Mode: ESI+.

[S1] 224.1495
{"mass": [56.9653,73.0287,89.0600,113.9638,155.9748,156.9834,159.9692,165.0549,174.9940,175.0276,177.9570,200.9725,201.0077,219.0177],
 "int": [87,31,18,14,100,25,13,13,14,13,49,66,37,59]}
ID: The ion is C9H22NO5+. A better scan would help confirm this. Some main peaks are unassigned, so the spectrum may be mixed. Eluted at 48 s.

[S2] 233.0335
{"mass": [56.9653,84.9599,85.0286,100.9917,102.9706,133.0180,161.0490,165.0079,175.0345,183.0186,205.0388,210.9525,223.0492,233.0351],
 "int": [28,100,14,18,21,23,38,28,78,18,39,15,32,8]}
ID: Probably not a sample metabolite as such: calcium adduct ion, CaC7H13O6+. Eluted at 41 s.

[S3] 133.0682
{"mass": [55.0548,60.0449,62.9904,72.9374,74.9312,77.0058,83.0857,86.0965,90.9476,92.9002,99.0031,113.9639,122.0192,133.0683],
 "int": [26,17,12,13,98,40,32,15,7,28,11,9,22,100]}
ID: Neutral losses: C4H8 to 77.0058. Small ions: 83.0857 C6H11+, 55.0548 C4H7+. Eluted at 59 s.

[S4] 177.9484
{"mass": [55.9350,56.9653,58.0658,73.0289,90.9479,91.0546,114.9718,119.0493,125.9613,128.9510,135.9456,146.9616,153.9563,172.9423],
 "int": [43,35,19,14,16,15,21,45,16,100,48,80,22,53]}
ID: Reads as inorganic or metal-containing ion. Eluted at 44 s.

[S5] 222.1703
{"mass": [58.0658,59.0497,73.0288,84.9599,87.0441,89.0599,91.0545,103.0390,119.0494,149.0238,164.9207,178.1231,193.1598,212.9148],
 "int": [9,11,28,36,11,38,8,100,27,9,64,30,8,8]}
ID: Tentative composition C10H24NO4+. A better scan would help confirm this. Eluted at 51 s.
Peak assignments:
- 58.0658 C3H8N+
- 59.0497 C3H7O+
- 73.0288 C3H5O2+
- 87.0441 C4H7O2+
- 89.0599 C4H9O2+
- 91.0545 C7H7+
- 103.0390 C4H7O3+

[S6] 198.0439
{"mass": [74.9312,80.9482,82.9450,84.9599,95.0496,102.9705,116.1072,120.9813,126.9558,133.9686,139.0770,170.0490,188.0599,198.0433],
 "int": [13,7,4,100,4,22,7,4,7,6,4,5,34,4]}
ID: Probably not a sample metabolite as such: calcium adduct ion, CaC7H12NO3+. Eluted at 61 s.

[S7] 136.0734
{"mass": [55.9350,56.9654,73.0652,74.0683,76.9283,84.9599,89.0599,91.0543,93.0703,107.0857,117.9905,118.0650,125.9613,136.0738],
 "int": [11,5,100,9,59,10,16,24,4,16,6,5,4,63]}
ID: The ion is C6H11NNaO+. This ion alone may not settle the call. Eluted at 54 s.

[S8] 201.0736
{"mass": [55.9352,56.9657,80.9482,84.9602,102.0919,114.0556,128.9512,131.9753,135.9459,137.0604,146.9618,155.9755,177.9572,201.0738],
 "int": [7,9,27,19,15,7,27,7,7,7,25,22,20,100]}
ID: Reads as inorganic or metal-containing ion. Eluted at 43 s.

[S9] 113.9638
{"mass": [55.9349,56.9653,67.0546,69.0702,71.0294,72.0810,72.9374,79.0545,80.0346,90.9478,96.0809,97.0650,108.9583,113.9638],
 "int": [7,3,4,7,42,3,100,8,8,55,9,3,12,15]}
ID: Probably not a sample metabolite as such: iron adduct ion, FeC2H4NO+. Eluted at 51 s.

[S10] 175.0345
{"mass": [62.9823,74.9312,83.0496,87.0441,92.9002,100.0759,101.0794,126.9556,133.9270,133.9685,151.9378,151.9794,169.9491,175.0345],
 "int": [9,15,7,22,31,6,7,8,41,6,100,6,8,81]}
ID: Reads as inorganic or metal-containing ion. Eluted at 40 s.

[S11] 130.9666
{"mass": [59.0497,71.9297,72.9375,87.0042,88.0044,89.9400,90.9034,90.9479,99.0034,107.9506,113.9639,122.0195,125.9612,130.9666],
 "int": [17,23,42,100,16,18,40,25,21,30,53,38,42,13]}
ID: Probably not a sample metabolite as such: iron adduct ion, FeC2H5NO2+. Eluted at 48 s.

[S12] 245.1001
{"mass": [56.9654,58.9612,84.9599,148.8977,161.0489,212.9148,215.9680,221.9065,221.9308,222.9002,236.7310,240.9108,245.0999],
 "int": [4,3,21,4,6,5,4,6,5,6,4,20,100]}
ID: Reads as inorganic or metal-containing ion. Eluted at 46 s.

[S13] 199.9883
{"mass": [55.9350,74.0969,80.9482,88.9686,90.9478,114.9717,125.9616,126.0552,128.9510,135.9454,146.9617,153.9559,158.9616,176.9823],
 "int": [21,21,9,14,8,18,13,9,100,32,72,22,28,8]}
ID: Reads as inorganic or metal-containing ion. Eluted at 44 s.

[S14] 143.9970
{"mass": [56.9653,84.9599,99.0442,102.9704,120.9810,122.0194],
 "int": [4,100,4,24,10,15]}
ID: Reads as inorganic or metal-containing ion. Eluted at 43 s.

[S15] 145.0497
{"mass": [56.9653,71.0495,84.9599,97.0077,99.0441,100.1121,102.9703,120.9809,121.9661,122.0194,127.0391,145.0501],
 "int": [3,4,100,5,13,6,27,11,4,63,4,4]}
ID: Tentative composition C6H9O4+. Some main peaks are unassigned, so the spectrum may be mixed. Eluted at 60 s.

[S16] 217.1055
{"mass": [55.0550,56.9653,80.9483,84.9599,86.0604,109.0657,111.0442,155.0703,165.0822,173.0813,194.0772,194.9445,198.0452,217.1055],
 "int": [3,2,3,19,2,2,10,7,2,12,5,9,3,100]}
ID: Tentative composition C9H14N4NaO+. A better scan would help confirm this. Eluted at 56 s.

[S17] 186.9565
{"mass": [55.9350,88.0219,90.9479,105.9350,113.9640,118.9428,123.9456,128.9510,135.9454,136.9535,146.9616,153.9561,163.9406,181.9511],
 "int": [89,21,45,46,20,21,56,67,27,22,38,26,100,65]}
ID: Reads as inorganic or metal-containing ion. Eluted at 47 s.

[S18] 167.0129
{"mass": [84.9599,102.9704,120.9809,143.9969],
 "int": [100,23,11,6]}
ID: Reads as inorganic or metal-containing ion. Eluted at 52 s.

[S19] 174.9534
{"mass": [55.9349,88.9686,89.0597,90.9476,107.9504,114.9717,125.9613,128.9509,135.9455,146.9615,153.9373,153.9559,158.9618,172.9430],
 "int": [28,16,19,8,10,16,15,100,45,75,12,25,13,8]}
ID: Reads as inorganic or metal-containing ion. Eluted at 52 s.

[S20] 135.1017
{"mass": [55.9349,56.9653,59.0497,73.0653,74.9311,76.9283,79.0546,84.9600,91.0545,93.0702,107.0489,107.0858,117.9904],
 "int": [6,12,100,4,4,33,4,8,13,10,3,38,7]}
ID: Ion C6H15O3+, likely [M+H]+ of C6H14O3; structure open. Eluted at 40 s.

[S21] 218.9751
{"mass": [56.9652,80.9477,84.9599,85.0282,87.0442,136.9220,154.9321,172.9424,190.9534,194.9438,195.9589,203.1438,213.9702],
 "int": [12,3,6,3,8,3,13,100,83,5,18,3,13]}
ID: Reads as inorganic or metal-containing ion. Eluted at 58 s.

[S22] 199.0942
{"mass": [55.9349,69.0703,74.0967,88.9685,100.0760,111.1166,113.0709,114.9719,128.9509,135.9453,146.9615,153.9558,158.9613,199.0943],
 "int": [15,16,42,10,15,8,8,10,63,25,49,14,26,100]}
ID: Tentative composition C8H16NaO4+. This ion alone may not settle the call. Some main peaks are unassigned, so the spectrum may be mixed. Eluted at 51 s.

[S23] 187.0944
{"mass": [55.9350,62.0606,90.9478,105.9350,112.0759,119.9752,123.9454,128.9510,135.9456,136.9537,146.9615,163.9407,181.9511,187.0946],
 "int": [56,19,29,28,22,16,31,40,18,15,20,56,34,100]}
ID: Small ions: 112.0759 C6H10NO+, 62.0606 C2H8NO+. Eluted at 41 s.

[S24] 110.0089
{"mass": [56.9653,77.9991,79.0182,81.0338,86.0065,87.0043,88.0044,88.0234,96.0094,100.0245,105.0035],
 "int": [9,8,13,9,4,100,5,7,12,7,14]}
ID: Probably not a sample metabolite as such: magnesium adduct ion, MgC3H4NO2+. Eluted at 47 s.

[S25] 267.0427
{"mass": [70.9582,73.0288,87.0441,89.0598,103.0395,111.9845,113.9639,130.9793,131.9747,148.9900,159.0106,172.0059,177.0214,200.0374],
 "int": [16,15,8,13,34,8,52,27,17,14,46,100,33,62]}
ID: Probably not a sample metabolite as such: iron adduct ion, FeC10H15N2O3+. Eluted at 40 s.

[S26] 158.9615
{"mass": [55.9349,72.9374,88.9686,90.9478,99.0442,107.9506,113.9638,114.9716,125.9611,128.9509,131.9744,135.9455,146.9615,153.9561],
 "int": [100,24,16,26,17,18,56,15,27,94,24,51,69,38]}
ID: Reads as inorganic or metal-containing ion. Eluted at 52 s.

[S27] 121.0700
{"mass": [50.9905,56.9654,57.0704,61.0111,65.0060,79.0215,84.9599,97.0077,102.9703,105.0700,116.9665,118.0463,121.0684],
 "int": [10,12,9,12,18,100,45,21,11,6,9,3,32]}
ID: Ion C5H13OS+, likely [M+H]+ of C5H12OS; structure open. Eluted at 55 s.
Peak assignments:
- 50.9905 H3OS+ (C5H10 lost)
- 57.0704 C4H9+ (CH4OS lost)
- 61.0111 C2H5S+ (C3H8O lost)
- 65.0060 CH5OS+ (C4H8 lost)
- 79.0215 C2H7OS+ (C3H6 lost)
- 121.0684 precursor

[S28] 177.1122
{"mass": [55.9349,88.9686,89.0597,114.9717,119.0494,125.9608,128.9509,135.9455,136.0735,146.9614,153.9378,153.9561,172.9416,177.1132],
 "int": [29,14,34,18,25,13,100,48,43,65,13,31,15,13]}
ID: Reads as inorganic or metal-containing ion. Eluted at 60 s.

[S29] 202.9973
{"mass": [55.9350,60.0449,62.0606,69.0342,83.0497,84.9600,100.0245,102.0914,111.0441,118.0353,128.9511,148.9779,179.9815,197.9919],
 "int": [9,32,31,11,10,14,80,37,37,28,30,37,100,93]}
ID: Not annotated. Eluted at 44 s.

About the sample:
Source given for the study: environmental samples
Instrument: Q Exactive
Preparation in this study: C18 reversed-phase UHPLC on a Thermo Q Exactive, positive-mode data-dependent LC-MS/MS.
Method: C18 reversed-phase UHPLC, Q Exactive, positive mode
Title: EMP 500 Metabolomics
